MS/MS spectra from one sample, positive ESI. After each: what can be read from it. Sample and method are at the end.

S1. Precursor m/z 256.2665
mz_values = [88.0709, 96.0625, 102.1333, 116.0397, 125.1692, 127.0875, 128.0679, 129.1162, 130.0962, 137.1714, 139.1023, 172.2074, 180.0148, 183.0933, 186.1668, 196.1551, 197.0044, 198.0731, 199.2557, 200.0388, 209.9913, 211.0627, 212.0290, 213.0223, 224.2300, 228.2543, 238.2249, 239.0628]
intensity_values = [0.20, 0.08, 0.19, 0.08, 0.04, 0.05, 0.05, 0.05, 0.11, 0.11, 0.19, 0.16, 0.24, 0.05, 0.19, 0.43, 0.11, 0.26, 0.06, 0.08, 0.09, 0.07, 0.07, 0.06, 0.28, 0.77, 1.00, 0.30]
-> Tentative composition C16H34NO+. This scan alone may not settle the call. Much of the strong signal is not assigned to this ion. RT 89.9 min.

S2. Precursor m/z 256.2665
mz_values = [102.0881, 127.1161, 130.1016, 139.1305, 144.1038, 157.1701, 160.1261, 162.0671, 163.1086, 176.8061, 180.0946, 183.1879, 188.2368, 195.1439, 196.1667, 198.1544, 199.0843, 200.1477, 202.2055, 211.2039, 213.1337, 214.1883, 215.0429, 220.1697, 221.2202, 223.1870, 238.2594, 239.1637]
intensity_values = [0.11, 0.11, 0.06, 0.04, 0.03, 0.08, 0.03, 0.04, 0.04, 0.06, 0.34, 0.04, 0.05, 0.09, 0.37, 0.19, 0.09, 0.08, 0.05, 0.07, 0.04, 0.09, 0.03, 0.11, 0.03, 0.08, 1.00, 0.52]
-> Tentative composition C16H34NO+. This scan alone may not settle the call. Much of the strong signal is not assigned to this ion. RT 88.7 min.

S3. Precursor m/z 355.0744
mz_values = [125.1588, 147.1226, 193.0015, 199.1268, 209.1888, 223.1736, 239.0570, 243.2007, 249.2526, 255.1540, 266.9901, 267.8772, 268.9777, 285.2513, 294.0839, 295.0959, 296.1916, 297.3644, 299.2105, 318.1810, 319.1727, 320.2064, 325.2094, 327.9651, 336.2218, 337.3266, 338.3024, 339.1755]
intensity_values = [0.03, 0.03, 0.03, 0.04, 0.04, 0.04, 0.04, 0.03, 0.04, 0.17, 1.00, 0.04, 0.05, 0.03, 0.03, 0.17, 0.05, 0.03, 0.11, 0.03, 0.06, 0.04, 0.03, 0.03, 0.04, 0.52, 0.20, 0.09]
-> Likely siloxane background ion. This scan alone may not settle the call. Estimated probability 0.93. RT 85.6 min.

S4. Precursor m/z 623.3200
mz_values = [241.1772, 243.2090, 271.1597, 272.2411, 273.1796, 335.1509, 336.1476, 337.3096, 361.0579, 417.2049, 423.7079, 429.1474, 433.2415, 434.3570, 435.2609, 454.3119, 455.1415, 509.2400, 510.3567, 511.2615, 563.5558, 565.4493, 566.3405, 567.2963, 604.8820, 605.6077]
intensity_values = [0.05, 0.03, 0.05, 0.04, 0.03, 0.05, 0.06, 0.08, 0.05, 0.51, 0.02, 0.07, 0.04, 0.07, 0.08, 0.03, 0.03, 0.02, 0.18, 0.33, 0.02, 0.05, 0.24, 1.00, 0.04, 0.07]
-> Tentative composition C33H51O7P2+. The selected precursor is its M+2 isotope peak. RT 87.8 min.

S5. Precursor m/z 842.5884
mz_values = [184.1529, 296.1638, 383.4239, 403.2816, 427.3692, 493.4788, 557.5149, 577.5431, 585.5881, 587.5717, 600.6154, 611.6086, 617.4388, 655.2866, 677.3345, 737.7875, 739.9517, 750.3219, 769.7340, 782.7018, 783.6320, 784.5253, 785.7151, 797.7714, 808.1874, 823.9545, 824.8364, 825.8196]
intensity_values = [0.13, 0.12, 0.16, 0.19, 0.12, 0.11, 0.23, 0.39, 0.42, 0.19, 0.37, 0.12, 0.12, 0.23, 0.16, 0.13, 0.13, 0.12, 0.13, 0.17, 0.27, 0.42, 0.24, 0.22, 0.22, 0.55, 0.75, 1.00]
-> Tentative composition C50H76N5O6+. Another ion of the same compound would help confirm this. RT 89.8 min.

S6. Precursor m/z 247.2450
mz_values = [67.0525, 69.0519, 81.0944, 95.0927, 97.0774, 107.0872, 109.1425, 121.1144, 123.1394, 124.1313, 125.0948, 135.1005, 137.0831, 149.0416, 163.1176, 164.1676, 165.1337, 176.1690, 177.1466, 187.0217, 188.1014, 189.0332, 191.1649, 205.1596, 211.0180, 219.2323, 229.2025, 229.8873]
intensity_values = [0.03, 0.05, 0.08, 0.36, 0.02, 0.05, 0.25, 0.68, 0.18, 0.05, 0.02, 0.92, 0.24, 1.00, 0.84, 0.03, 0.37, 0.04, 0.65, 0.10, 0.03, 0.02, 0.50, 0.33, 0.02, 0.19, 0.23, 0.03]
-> Ion formula C18H31+; adduct and structure open. This scan alone may not settle the call. Much of the strong signal is not assigned to this ion. RT 88.6 min.

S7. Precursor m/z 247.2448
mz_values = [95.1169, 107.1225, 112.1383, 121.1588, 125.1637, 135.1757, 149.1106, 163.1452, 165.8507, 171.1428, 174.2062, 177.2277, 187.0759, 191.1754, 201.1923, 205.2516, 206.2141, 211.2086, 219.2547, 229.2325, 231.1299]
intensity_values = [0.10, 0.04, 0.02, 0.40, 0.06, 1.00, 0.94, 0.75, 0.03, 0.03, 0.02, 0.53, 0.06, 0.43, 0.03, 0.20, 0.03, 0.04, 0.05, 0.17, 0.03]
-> Ion formula C18H31+; adduct and structure open. This scan alone may not settle the call. Much of the strong signal is not assigned to this ion. RT 87.5 min.

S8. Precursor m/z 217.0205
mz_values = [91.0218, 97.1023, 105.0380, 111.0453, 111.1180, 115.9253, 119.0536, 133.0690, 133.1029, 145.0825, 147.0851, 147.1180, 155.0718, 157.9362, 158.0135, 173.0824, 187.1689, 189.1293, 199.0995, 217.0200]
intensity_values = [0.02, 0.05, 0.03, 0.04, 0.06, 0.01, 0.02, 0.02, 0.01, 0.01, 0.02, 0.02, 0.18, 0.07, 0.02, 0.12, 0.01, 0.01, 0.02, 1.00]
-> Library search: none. No confident formula. RT 90.0 min.

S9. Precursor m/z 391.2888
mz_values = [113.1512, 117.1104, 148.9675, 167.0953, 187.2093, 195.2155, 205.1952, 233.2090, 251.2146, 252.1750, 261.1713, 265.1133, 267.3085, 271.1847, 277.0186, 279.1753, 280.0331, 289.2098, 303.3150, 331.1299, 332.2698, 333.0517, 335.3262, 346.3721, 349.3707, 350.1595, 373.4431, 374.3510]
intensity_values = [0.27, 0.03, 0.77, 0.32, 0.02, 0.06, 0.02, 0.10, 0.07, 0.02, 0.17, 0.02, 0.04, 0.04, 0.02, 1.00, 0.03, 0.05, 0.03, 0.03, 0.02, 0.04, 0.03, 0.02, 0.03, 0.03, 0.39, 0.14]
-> Tentative composition C24H39O4+. This scan alone may not settle the call. Much of the strong signal is not assigned to this ion. RT 84.0 min.

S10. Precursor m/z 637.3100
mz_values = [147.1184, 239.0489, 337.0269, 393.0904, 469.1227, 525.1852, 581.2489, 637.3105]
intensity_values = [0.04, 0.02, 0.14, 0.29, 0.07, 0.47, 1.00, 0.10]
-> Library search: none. Candidate ion formulas, none certain: C29H49O15+ (100% of fragment height). Mass differences fit C4H8 to 581.2489. RT 84.1 min.

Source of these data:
Sample origin: Mus musculus
MS platform: LTQ Orbitrap Velos
Preparation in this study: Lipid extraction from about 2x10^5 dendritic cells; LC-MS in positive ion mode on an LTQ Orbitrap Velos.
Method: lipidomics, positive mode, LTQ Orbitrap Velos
Material: dendritic cells
Treatment: West Nile virus wild type (WNV-NY)
Time: 4 h
Data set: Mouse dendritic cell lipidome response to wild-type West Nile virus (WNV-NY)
